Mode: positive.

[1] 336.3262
big peaks [over 50%]: 69.0701 [C5H9+] 81.0700 [C6H9+] 83.0856 [C6H11+] 95.0855 [C7H11+] 97.1012 [C7H13+] 109.1012 [C8H13+] 319.2991 [C22H39O+ (loss of NH3)]
mid-size peaks [15 to 50%]: 55.0547 [C4H7+] 57.0703 [C4H9+] 67.0545 [C5H7+] 71.0858 [C5H11+] 93.0699 [C7H9+] 107.0855 [C8H11+] 111.1168 [C8H15+] 121.1013 [C9H13+] 123.1169 [C9H15+] 133.1030 135.1187 147.1170 [C11H15+] 161.1325 [C12H17+] 301.2883 [C22H37+ (loss of H2O + NH3)] 336.3253 [C22H42NO+ (precursor)]
Best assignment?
Tentatively the lipid FA 22:2 amide (C22H41NO, [M+H]+). Retention 5.6 min.

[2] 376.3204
big peaks [over 50%]: 89.0597 376.3189 [C24H42NO2+ (precursor)]
mid-size peaks [15 to 50%]: 57.0703 [C4H9+] 71.0858 [C5H11+] 85.1013 [C6H13+] 133.0861 195.1230
small peaks [up to 15%]: 69.0705 [C5H9+] 73.0291 [C3H5O2+] 81.0706 83.0863 95.0858 [C7H11+] 107.0714 109.1021 120.0817 135.1181 149.0248 151.0966 166.0876 177.1148 357.2802 358.2840
Identity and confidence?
Ion formula probably C24H42NO2+. This ion alone may not settle the call. Retention 5.6 min.

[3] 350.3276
big peaks [over 50%]: 89.0597 151.0966 [C6H15O4+]
mid-size peaks [15 to 50%]: 57.0704 [C4H9+] 71.0858 [C5H11+] 85.1013 [C6H13+] 133.0861
small peaks [up to 15%]: 58.0737 73.0286 81.0701 86.1047 90.0632 95.0856 97.1013 99.1168 107.0702 [C4H11O3+] 109.1014 113.1325 152.0999 333.3004 [C19H41O4+ (loss of NH3)] 334.3011 335.2918
Identity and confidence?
Tentatively 2-[2-(2-tridecoxyethoxy)ethoxy]ethanol, CCCCCCCCCCCCCOCCOCCOCCO or a related isomer (C19H40O4, [M+NH4]+). Class: Organooxygen compounds. Retention 5.6 min.
Structure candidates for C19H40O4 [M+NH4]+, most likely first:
  2-[2-(2-tridecoxyethoxy)ethoxy]ethanol, CCCCCCCCCCCCCOCCOCCOCCO (59%)
  2-[2-[2-(11-methyldodecoxy)ethoxy]ethoxy]ethanol, CC(C)CCCCCCCCCCOCCOCCOCCO (7%)
  something else (34%)

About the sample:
Organism: Mus musculus
Mass spectrometer: Q-Exactive
Preparation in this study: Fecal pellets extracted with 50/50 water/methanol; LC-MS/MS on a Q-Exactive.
Sample: setting: On counter; treatment: room air control; material: feces; time: collection 8; cage: 4; medium: high-fat diet; dose: 8 weeks; extract: 50/50 water/methanol; genotype: LDLR knockout; latitude and longitude as deposited: 32.84 N, 117.26 W
Data set: Mouse Fecal Metabolites
Accession: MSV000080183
